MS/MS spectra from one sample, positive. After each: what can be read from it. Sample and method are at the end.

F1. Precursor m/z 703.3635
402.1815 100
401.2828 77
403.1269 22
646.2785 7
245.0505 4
Tentative composition C35H59O10P2+. What was isolated is the M+2 isotope of that ion. RT 8.5 min.

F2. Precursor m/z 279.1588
149.0235 100 C8H5O3+
95.0854 26 C7H11+
109.1012 18 C8H13+
137.1326 16 C10H17+
123.1169 16 C9H15+
261.2216 10
173.1326 8 C13H17+
135.1172 6 C10H15+
209.1537 6 C13H21O2+ loss of C3H2O2
195.1385 6 C12H19O2+ loss of C4H4O2
121.1014 5 C9H13+
223.1698 5 C14H23O2+ loss of C2O2
151.1487 5 C11H19+
243.2113 4
Ion C16H23O4+, likely [M+H]+ of C16H22O4; structure open. Likely class: Benzene and substituted derivatives. RT 8.5 min.
Structure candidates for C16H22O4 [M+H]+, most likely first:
- Dibutyl phthalate, CCCCOC(=O)c1ccccc1C(=O)OCCCC: 30%
- Diisobutyl phthalate, CC(C)COC(=O)c1ccccc1C(=O)OCC(C)C: 10%
- MEHP, CCCCC(CC)COC(=O)c1ccccc1C(=O)O: 4%
- none of these: 56%

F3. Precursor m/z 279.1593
149.0235 100 C8H5O3+
95.0854 28 C7H11+
109.1011 18 C8H13+
123.1168 17 C9H15+
261.2214 14
137.1328 14 C10H17+
209.1533 9 C13H21O2+ loss of C3H2O2
173.1327 8 C13H17+
195.1377 7 C12H19O2+ loss of C4H4O2
151.1483 7 C11H19+
135.1172 7 C10H15+
223.1697 6 C14H23O2+ loss of C2O2
121.1010 6 C9H13+
149.1334 5 C11H17+
Ion C16H23O4+, likely [M+H]+ of C16H22O4; structure open. Likely class: Benzene and substituted derivatives. RT 8.7 min.
Structure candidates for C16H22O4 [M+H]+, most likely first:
- Dibutyl phthalate, CCCCOC(=O)c1ccccc1C(=O)OCCCC: 30%
- Diisobutyl phthalate, CC(C)COC(=O)c1ccccc1C(=O)OCC(C)C: 10%
- MEHP, CCCCC(CC)COC(=O)c1ccccc1C(=O)O: 4%
- none of these: 56%

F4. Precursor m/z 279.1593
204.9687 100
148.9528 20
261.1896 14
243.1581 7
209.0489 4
Composition C16H23O4+; not identified further. A better scan would help confirm this. Much of the strong signal is not assigned to this ion. RT 8.7 min.

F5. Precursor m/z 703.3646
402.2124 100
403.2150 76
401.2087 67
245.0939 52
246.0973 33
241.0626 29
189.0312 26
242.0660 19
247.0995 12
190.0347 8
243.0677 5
Tentative composition C35H59O10P2+. What was isolated is the M+2 isotope of that ion. RT 8.7 min.

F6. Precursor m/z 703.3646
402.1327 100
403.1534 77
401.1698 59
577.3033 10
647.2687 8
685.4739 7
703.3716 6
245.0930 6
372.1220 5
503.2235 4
Tentative composition C35H59O10P2+. What was isolated is the M+2 isotope of that ion. RT 8.7 min.

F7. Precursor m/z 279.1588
149.0236 100 C8H5O3+
95.0854 22 C7H11+
123.1169 15 C9H15+
137.1328 13 C10H17+
109.1011 12 C8H13+
261.2219 12
195.1382 7 C12H19O2+ loss of C4H4O2
151.1484 6 C11H19+
173.1323 6 C13H17+
209.1545 6 C13H21O2+ loss of C3H2O2
149.1333 5 C11H17+
223.1693 5 C14H23O2+ loss of C2O2
191.1439 5 C13H19O+ loss of C3H4O3
135.1169 5 C10H15+
279.1550 4
Ion C16H23O4+, likely [M+H]+ of C16H22O4; structure open. Likely class: Benzene and substituted derivatives. A better scan would help confirm this. RT 8.9 min.
Structure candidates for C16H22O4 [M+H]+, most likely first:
- Dibutyl phthalate, CCCCOC(=O)c1ccccc1C(=O)OCCCC: 21%
- Diisobutyl phthalate, CC(C)COC(=O)c1ccccc1C(=O)OCC(C)C: 7%
- Octyl hydrogen phthalate, CCCCCCCCOC(=O)c1ccccc1C(=O)O: 5%
- MEHP, CCCCC(CC)COC(=O)c1ccccc1C(=O)O: 4%
- di-sec-butyl phthalate, CCC(C)OC(=O)c1ccccc1C(=O)OC(C)CC: 3%
- none of these: 60%

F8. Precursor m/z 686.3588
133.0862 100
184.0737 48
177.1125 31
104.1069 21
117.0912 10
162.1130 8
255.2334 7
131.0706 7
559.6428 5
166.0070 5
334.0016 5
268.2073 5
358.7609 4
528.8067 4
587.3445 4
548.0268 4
Fragments with one fitting formula: 162.1130 C7H16NO3+, 133.0862 C6H13O3+, 131.0706 C6H11O3+, 117.0912 C6H13O2+, 104.1069 C5H14NO+. RT 9.1 min.

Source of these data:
Organism or sample type: Homo sapiens
MS platform: LTQ Velos ETD
Study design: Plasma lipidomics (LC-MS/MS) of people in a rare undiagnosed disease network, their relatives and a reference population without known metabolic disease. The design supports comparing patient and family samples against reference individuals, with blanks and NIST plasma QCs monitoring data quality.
Material: blood plasma
Clinical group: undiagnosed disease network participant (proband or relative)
Method: LC-MS/MS lipidomics positive mode
Title: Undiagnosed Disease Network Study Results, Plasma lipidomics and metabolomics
